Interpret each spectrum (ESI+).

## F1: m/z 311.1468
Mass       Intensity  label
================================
81.0697    0.663      C6H9+
93.0696    0.614      C7H9+
95.0852    0.812      C7H11+
97.0646    0.513      C6H9O+
107.0853   0.535      C8H11+
111.0802   1.000      C7H11O+
121.1009   0.552      C9H13+
123.0414   0.762      C5H8NaO2+
123.0802   0.851      C8H11O+
125.0958   0.515      C8H13O+
Interpretation: Ion formula probably C14H24NaO6+. A better scan would help confirm this. The spectrum may be mixed. Eluted at 12.3 min. Collision energy 35.

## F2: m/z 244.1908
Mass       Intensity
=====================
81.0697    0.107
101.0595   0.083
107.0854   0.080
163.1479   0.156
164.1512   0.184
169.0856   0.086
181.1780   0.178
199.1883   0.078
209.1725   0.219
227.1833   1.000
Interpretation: Ion formula C13H26NO3+; adduct and structure open. This ion alone may not settle the call. Much of the strong signal is not assigned to this ion. Eluted at 12.2 min. Collision energy 20.

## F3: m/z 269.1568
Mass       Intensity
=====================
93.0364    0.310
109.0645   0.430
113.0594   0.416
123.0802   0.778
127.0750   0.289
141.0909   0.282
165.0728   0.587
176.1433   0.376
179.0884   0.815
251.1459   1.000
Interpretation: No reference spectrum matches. Ranked ion formulas (unconfirmed): C15H25O2S+ (90% of fragment height). Under C15H25O2S+: peaks explained: 251.1459 C15H23OS+, 179.0884 C11H15S+, 165.0728 C10H13S+, 141.0909 C8H13O2+, 127.0750 C7H11O2+, 123.0802 C8H11O+, 113.0594 C6H9O2+, 109.0645 C7H9O+, 93.0364 C3H9OS+. Losses from the precursor: H2O to 251.1459. Eluted at 12.2 min. Collision energy 20.

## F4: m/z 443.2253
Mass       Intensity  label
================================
59.0489    0.867      C3H7O+
97.0644    0.200      C6H9O+
123.0413   1.000      C5H8NaO2+
137.0571   0.305      C6H10NaO2+
181.0833   0.438      C8H14NaO3+
183.0625   0.226      C7H12NaO4+
197.0782   0.291      C8H14NaO4+
223.0937   0.195      C10H16NaO4+
237.1095   0.274      C11H18NaO4+
255.1200   0.548      C11H20NaO5+
Interpretation: Ion formula probably C20H36NaO9+. A better scan would help confirm this. Eluted at 12.3 min. Collision energy 35.

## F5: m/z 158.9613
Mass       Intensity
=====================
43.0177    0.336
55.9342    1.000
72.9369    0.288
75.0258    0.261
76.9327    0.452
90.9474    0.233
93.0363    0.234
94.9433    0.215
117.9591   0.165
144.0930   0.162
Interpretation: Reads as iron adduct ion (FeC3H5NO3+). Eluted at 12.3 min. Collision energy 35.

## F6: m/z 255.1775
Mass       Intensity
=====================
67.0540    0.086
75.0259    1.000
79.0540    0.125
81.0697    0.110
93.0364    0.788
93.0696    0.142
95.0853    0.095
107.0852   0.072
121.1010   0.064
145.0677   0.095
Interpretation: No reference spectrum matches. Ranked ion formulas (unconfirmed): C15H27OS+ (97% of fragment height). Under C15H27OS+: fragment formulas: 145.0677 C7H13OS+, 121.1010 C9H13+, 107.0852 C8H11+, 95.0853 C7H11+, 93.0696 C7H9+, 93.0364 C3H9OS+, 81.0697 C6H9+, 79.0540 C6H7+, 75.0259 C3H7S+, 67.0540 C5H7+. Eluted at 12.2 min. Collision energy 35.

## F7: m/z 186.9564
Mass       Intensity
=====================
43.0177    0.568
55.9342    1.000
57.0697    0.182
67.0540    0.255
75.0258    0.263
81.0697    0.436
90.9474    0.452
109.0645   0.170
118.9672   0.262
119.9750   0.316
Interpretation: Reads as iron adduct ion (FeC4H5NO4+). Eluted at 12.2 min. Collision energy 35.

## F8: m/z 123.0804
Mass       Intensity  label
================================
42.0337    0.435
43.0177    1.000      C2H3O+ (loss of C6H8)
55.0541    0.333      C4H7+ (loss of C4H4O)
56.9646    0.790
67.0540    0.453      C5H7+ (loss of C3H4O)
79.0540    0.265      C6H7+ (loss of C2H4O)
80.0573    0.186
81.0696    0.213      C6H9+ (loss of C2H2O)
108.0567   0.171      C7H8O+•
123.0802   0.556      C8H11O+ (precursor)
Interpretation: C8H11O+; most likely C8H10O as [M+H]+. No structure assigned. Eluted at 12.2 min. Collision energy 45.

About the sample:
Source: Homo sapiens
Acquired on: Thermo Orbitrap Fusion Lumos Tribrid
Method: reversed-phase positive mode
Health: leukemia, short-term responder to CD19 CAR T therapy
Material: CAR-T cells
Treatment: rapamycin (mTOR inhibitor)
Run details: outcome: Short term responders
Data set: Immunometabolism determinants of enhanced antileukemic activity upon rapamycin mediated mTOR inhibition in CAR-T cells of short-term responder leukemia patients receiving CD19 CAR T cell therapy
